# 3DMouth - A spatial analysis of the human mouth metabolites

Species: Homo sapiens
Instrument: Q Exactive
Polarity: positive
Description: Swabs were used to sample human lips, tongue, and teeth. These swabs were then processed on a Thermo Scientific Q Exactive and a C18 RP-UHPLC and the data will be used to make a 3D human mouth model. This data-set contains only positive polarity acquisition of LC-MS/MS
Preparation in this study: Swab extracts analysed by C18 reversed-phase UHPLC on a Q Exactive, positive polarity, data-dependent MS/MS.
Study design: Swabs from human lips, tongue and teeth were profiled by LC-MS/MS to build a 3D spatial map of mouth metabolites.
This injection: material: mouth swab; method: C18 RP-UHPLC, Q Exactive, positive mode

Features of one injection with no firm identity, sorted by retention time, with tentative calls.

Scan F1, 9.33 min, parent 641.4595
89.060 3
103.076 13 C5H11O2+
147.101 3
309.278 3
359.203 100 C16H32NaO7+
360.207 20
641.458 17 C34H66NaO9+ precursor
Result: Ion formula probably C34H66NaO9+.

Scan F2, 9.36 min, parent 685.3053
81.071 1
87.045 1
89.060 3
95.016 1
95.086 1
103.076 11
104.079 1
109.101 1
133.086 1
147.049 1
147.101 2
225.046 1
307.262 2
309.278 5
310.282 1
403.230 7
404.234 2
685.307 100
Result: Fragments with one fitting formula: 109.101 C8H13+, 103.076 C5H11O2+, 95.086 C7H11+, 89.060 C4H9O2+, 87.045 C4H7O2+, 81.071 C6H9+.

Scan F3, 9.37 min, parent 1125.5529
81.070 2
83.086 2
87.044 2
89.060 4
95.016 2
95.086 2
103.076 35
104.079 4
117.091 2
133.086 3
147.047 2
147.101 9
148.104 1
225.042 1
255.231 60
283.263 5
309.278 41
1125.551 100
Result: Fragments with one fitting formula: 103.076 C5H11O2+, 89.060 C4H9O2+.

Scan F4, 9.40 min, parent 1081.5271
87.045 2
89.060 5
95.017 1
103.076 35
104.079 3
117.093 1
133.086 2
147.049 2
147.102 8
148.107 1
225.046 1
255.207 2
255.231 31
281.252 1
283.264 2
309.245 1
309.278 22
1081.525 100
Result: Fragments with one fitting formula: 133.086 C6H13O3+, 103.076 C5H11O2+, 89.060 C4H9O2+.

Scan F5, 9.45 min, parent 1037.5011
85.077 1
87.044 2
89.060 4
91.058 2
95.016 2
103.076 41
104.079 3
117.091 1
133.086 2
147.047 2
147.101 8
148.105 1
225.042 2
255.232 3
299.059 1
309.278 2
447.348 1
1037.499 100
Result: Fragments with one fitting formula: 103.076 C5H11O2+, 89.060 C4H9O2+.

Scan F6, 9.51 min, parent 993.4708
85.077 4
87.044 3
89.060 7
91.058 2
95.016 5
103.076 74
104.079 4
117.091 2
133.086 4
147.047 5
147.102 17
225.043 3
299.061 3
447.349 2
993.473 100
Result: Fragments with one fitting formula: 103.076 C5H11O2+, 89.060 C4H9O2+, 85.077 C4H9N2+.

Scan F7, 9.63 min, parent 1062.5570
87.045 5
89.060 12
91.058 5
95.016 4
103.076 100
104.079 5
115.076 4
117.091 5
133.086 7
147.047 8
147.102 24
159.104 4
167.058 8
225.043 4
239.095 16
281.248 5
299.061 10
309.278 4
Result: Fragments with one fitting formula: 117.091 C6H13O2+, 103.076 C5H11O2+, 89.060 C4H9O2+.

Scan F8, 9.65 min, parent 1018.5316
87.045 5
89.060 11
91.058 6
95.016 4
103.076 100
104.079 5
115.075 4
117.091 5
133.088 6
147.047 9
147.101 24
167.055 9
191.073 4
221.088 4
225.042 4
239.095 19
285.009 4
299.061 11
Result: Fragments with one fitting formula: 117.091 C6H13O2+, 103.076 C5H11O2+, 89.060 C4H9O2+, 87.045 C4H7O2+.

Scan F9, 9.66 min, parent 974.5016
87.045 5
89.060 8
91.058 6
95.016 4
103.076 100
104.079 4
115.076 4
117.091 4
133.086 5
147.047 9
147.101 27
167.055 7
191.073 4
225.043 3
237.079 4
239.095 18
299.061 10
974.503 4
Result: Fragments with one fitting formula: 103.076 C5H11O2+, 89.060 C4H9O2+.

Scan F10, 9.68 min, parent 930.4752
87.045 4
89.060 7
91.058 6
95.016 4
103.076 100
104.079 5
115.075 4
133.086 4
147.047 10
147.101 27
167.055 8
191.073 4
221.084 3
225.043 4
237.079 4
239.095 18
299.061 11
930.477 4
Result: Fragments with one fitting formula: 103.076 C5H11O2+, 89.060 C4H9O2+.

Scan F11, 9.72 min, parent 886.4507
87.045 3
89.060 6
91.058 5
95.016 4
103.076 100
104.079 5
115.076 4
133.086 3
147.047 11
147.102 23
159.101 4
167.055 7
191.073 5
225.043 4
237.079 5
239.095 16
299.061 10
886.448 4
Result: Fragments with one fitting formula: 103.076 C5H11O2+, 89.060 C4H9O2+.

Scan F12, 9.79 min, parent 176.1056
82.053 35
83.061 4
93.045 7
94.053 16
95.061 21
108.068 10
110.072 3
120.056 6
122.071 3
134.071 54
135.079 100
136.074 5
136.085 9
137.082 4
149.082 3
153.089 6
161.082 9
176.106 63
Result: Fragments with one fitting formula: 134.071 C7H8N3+, 120.056 C6H6N3+.

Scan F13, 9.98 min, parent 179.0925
95.061 26 C5H7N2+ loss of C3H4N2O
96.056 8 C4H6N3+ loss of C4H5NO
97.076 10 C5H9N2+ loss of C3H2N2O
110.072 17 C5H8N3+ loss of C3H3NO
111.092 8 C6H11N2+ loss of C2N2O
112.087 12 C5H10N3+ loss of C3HNO
116.972 5
120.056 8 C6H6N3+ loss of C2H5NO
122.071 8 C6H8N3+ loss of C2H3NO
136.087 21 C7H10N3+ loss of HNCO
137.082 100 C6H9N4+ loss of C2H2O
138.086 7
138.102 16
139.098 11
161.082 6 C8H9N4+ loss of H2O
162.102 7
163.097 5
179.092 18 C8H11N4O+ precursor
Result: C8H11N4O+; most likely C8H10N4O as [M+H]+. No structure assigned.

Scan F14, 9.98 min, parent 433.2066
83.050 7 C5H7O+
101.060 2
111.044 14 C6H7O2+
113.060 2
127.075 5 C7H11O2+
129.055 5 C6H9O3+
155.070 100
156.073 10
173.081 22 C8H13O4+
174.084 2
199.096 2
217.107 16 C10H17O5+
261.133 2
345.154 2
389.180 8 C18H29O9+ loss of C2H4O
390.183 2
433.206 33 C20H33O10+ precursor
Result: [M+H]+ of C20H32O10; best candidate, uncertain: 1,4,7,14,17,20-hexaoxacyclohexacosane-8,13,21,26-tetrone, O=C1CCCCC(=O)OCCOCCOC(=O)CCCCC(=O)OCCOCCO1.
Structure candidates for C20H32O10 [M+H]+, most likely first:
- 0.67 1,4,7,14,17,20-hexaoxacyclohexacosane-8,13,21,26-tetrone, O=C1CCCCC(=O)OCCOCCOC(=O)CCCCC(=O)OCCOCCO1
- 0.33 something else

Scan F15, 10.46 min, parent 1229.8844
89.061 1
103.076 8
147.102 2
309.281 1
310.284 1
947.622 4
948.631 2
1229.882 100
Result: Fragments with one fitting formula: 103.076 C5H11O2+, 89.061 C4H9O2+.

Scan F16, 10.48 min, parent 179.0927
95.061 26 C5H7N2+ loss of C3H4N2O
96.056 7 C4H6N3+ loss of C4H5NO
97.076 9 C5H9N2+ loss of C3H2N2O
110.072 20 C5H8N3+ loss of C3H3NO
111.092 7 C6H11N2+ loss of C2N2O
112.087 11 C5H10N3+ loss of C3HNO
116.972 6
120.056 7 C6H6N3+ loss of C2H5NO
122.071 9 C6H8N3+ loss of C2H3NO
136.087 24 C7H10N3+ loss of HNCO
137.082 100 C6H9N4+ loss of C2H2O
138.086 9
138.102 18
139.098 11
155.974 5
161.082 7 C8H9N4+ loss of H2O
162.102 8
179.093 19 C8H11N4O+ precursor
Result: C8H11N4O+; most likely C8H10N4O as [M+H]+. No structure assigned.

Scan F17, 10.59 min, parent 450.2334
83.050 6 C5H7O+
83.087 3
111.044 12 C6H7O2+
127.077 4
129.056 4
155.070 100
156.074 10
173.081 21 C8H13O4+
174.087 3
217.107 19 C10H17O5+
389.181 11 C18H29O9+ loss of C2H7NO
390.190 3
433.150 4
433.206 88 C20H33O10+ loss of NH3
434.209 26
435.222 3
Result: [M+NH4]+ of C20H32O10, probably 1,4,7,14,17,20-hexaoxacyclohexacosane-8,13,21,26-tetrone, O=C1CCCCC(=O)OCCOCCOC(=O)CCCCC(=O)OCCOCCO1.
Structure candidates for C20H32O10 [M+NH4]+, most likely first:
- 0.74 1,4,7,14,17,20-hexaoxacyclohexacosane-8,13,21,26-tetrone, O=C1CCCCC(=O)OCCOCCOC(=O)CCCCC(=O)OCCOCCO1
- 0.26 something else

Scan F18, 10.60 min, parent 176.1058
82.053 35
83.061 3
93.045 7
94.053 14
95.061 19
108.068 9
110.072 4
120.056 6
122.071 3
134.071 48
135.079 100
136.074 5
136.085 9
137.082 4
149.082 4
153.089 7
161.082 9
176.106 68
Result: Fragments with one fitting formula: 134.071 C7H8N3+, 120.056 C6H6N3+.

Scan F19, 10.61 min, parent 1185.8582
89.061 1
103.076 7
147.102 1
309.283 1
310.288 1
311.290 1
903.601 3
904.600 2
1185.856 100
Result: Fragments with one fitting formula: 147.102 C7H15O3+, 103.076 C5H11O2+.

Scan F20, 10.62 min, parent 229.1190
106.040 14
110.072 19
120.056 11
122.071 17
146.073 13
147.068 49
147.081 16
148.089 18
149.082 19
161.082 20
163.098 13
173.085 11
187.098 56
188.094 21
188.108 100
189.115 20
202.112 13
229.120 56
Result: Ion formula probably C11H13N6+. The call may need more than this one scan.

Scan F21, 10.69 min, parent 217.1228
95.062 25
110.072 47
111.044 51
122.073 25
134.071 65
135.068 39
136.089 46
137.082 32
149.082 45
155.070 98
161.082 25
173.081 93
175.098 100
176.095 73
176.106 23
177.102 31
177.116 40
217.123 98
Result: Fragments with one fitting formula: 111.044 C6H7O2+, 110.072 C5H8N3+.

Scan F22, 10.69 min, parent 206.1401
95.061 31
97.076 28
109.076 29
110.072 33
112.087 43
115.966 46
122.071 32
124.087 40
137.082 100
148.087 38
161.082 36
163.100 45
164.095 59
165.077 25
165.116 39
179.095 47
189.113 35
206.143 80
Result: Losses from the precursor: NH3 to 189.113, C2H7N to 161.082. Fragments with one fitting formula: 148.087 C8H10N3+, 124.087 C6H10N3+, 122.071 C6H8N3+, 112.087 C5H10N3+, 110.072 C5H8N3+, 109.076 C6H9N2+, 97.076 C5H9N2+, 95.061 C5H7N2+.

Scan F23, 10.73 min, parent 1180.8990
81.070 3
83.087 3
89.060 3
95.086 5 C7H11+
97.102 2
103.076 12 C5H11O2+
109.103 2
133.088 2
147.103 2
309.278 100 C20H37O2+
310.282 18
353.305 3
Result: Ion formula probably C64H126NO17+.
Structure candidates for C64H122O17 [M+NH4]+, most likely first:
- 0.17 CCCCCCCCC=CCCCCCCCC(=O)OCCOCCOCCOCCOCCOCCOCCOCCOCCOCCOCCOCCOCCOCCOC(=O)CCCCCCCC=CCCCCCCCC (in silico)
- 0.83 something else

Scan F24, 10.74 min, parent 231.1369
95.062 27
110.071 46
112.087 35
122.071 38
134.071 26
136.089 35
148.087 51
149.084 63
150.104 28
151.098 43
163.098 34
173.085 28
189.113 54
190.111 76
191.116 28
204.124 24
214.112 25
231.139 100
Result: Fragments with one fitting formula: 151.098 C7H11N4+, 148.087 C8H10N3+, 134.071 C7H8N3+, 122.071 C6H8N3+, 112.087 C5H10N3+, 110.071 C5H8N3+.

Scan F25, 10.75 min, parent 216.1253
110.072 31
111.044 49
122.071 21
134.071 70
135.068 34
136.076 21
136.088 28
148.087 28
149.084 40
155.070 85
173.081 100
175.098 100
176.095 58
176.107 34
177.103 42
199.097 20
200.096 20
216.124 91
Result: Ion formula probably C11H14N5+. This ion alone may not settle the call.
